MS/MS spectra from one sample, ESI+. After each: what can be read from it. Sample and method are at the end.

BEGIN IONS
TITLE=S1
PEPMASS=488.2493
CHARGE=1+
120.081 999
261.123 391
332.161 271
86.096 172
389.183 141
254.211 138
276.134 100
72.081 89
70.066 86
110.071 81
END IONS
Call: Small ions: 120.081 C8H10N+, 110.071 C5H8N3+, 86.096 C5H12N+, 72.081 C4H10N+, 70.066 C4H8N+. Possible markers: 120.081 (phenylalanine immonium), 86.096 (leucine or isoleucine immonium). tR 4.0 min.

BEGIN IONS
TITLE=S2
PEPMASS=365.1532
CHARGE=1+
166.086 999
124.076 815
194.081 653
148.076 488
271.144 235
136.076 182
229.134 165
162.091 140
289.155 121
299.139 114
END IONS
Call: C18H25N2O4S+; most likely C18H24N2O4S as [M+H]+. No structure assigned. tR 4.0 min.
Fragment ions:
124.076 C7H10NO+
136.076 C8H10NO+
148.076 C9H10NO+
162.091 C10H12NO+
166.086 C9H12NO2+ (C9H13NO2S lost)
194.081 C10H12NO3+ (C8H13NOS lost)
229.134 C14H17N2O+ (C4H8O3S lost)
271.144 C16H19N2O2+ (C2H6O2S lost)
289.155 C16H21N2O3+ (C2H4OS lost)
299.139 C17H19N2O3+ (CH6OS lost)

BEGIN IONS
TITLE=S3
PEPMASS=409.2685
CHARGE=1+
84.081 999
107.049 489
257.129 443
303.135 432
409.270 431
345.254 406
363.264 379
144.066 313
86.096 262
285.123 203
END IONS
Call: Mass differences fit CH2O2 to 363.264. Small ions: 144.066 C6H10NO3+, 107.049 C7H7O+, 86.096 C5H12N+, 84.081 C5H10N+. Possible markers: 86.096 (leucine or isoleucine immonium), 84.081 (lysine or pipecolate immonium). Candidate ion formulas, none certain: C22H37N2O5+ (78% of fragment height). tR 3.9 min.

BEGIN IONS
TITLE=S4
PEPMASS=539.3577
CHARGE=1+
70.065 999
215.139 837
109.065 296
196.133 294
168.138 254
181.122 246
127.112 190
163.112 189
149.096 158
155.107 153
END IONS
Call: Small ions: 168.138 C10H18NO+, 163.112 C11H15O+, 155.107 C9H15O2+, 149.096 C10H13O+, 127.112 C8H15O+, 109.065 C7H9O+, 70.065 C4H8N+. Possible markers: 70.065 (proline immonium). tR 4.0 min.

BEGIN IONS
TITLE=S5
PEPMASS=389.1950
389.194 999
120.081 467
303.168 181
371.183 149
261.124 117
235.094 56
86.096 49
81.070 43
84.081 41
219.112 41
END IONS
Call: Small ions: 120.081 C8H10N+, 86.096 C5H12N+, 84.081 C5H10N+, 81.070 C6H9+. Possible markers: 120.081 (phenylalanine immonium). tR 3.9 min.

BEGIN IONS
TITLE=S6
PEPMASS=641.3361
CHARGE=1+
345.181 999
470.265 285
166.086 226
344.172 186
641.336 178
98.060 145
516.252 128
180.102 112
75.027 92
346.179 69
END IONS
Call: Small ions: 98.060 C5H8NO+. tR 4.0 min.

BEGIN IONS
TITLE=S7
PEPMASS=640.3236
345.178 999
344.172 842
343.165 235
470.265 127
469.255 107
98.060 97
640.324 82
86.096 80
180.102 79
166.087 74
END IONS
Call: A weak lead: PC 22:4;O2, C30H52NO10P, [M+Na]+. A better scan would help confirm this. tR 4.0 min.
Fragment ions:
86.096 C5H12N+
98.060 C5H8NO+
166.087 C9H12NO2+
180.102 C10H14NO2+
343.165 C15H29NaO5P+
344.172 C16H26NO7+
345.178 C16H27NO7+•
640.324 C30H52NNaO10P+ (precursor)

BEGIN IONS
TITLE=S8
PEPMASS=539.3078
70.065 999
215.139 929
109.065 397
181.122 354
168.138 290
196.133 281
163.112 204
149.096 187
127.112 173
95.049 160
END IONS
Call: Small ions: 168.138 C10H18NO+, 163.112 C11H15O+, 149.096 C10H13O+, 127.112 C8H15O+, 109.065 C7H9O+, 95.049 C6H7O+, 70.065 C4H8N+. Possible markers: 70.065 (proline immonium). Candidate ion formulas, none certain: C26H43N4O8+ (100% of fragment height). tR 4.0 min.

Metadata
Source given for the study: environmental samples
MS platform: Q Exactive
Method: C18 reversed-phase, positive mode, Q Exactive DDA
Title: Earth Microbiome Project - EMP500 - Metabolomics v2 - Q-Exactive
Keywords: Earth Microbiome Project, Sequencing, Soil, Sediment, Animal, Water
